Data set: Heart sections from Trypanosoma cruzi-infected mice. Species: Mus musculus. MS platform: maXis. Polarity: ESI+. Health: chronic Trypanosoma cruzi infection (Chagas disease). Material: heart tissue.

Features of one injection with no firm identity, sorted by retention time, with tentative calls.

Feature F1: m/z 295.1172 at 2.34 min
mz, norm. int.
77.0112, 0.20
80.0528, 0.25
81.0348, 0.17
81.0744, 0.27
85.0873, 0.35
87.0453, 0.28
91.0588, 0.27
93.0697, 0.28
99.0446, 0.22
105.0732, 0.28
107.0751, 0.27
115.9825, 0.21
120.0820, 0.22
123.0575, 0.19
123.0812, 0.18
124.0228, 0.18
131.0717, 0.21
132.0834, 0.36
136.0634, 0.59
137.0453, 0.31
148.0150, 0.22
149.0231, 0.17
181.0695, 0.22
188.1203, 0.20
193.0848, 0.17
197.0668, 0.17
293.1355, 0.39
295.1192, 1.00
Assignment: Low-mass fragments fit 87.0453 C4H7O2+, 81.0348 C5H5O+.

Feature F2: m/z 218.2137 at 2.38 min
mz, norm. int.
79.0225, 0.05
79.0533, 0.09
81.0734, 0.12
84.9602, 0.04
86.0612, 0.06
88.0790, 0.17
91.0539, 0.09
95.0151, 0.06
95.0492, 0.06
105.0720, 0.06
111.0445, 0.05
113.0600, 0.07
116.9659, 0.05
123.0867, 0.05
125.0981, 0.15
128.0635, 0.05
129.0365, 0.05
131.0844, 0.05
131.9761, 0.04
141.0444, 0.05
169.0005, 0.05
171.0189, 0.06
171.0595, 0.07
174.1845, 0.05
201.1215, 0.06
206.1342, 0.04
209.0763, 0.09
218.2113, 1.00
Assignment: Unassigned.

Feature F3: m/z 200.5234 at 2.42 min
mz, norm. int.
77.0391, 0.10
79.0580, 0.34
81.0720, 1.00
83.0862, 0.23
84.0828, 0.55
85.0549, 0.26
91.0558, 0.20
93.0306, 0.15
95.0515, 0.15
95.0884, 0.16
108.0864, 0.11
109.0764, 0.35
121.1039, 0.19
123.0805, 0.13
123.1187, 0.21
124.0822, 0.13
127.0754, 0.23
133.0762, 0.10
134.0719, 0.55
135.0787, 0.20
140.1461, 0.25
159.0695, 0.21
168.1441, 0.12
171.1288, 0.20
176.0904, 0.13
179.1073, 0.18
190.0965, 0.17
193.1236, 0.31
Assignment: No confident match or formula.

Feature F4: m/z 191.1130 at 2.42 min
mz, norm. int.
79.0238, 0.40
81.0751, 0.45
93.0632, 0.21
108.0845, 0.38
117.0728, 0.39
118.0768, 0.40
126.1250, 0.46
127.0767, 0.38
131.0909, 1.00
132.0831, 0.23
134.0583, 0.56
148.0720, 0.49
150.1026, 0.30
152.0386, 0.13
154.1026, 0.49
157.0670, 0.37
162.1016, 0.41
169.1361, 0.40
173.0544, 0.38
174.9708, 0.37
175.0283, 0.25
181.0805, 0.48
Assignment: Precursor loses C2H4O2 to 131.0909.

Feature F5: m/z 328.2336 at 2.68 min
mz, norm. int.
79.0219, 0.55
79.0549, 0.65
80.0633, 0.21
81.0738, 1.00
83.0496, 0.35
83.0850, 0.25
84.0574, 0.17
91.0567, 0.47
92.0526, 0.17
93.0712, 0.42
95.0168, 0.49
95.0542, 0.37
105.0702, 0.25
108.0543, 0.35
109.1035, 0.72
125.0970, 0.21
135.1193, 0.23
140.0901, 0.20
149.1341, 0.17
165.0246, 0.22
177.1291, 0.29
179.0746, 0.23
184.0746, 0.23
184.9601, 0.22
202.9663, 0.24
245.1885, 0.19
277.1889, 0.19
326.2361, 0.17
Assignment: Ion formula probably C14H34NO7+. This spectrum alone may not be enough to confirm it. Much of the strong signal is not assigned to this ion.

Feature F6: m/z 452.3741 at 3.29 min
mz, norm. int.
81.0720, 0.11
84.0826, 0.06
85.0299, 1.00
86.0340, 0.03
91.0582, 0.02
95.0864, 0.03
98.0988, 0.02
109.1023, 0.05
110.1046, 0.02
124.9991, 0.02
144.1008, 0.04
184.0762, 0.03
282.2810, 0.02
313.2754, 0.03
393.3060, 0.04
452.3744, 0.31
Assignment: The ion is C27H50NO4+. Likely class: Fatty Acyls. A better scan would help confirm this.
Peak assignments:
452.3744: precursor
109.1023: C8H13+
85.0299: C4H5O2+

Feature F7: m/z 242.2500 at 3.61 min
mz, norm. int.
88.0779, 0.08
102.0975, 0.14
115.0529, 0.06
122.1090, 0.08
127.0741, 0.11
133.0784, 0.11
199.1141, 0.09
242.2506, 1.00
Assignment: Ion formula probably C15H32NO+. A better scan would help confirm this.

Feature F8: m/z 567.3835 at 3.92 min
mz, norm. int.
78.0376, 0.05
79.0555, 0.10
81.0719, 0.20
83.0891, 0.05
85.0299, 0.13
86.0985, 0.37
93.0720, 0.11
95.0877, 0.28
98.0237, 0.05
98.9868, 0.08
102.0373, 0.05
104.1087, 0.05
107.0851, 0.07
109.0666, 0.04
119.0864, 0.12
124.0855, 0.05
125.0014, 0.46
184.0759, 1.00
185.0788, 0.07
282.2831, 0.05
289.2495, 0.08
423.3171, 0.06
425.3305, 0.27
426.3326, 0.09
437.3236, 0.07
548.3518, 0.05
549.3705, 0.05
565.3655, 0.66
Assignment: Low-mass fragments fit 119.0864 C9H11+, 104.1087 C5H14NO+, 85.0299 C4H5O2+, 79.0555 C6H7+.

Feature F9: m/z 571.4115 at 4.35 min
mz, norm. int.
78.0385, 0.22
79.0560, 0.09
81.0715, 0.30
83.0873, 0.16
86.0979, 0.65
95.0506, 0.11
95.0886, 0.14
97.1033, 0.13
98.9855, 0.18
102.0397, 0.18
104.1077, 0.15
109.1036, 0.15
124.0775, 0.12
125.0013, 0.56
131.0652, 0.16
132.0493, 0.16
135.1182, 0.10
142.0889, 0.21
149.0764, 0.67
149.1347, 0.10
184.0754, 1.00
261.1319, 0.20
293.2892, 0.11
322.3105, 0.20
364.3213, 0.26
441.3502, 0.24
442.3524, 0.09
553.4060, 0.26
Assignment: Low-mass fragments fit 135.1182 C10H15+, 124.0775 C7H10NO+, 104.1077 C5H14NO+, 95.0506 C6H7O+, 86.0979 C5H12N+, 83.0873 C6H11+, 81.0715 C6H9+.

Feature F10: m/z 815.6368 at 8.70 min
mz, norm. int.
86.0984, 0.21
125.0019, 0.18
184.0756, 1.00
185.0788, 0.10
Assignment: A weak lead: PC 38:2, C46H88NO8P, [M+H]+. What was isolated is the M+1 isotope of that ion.
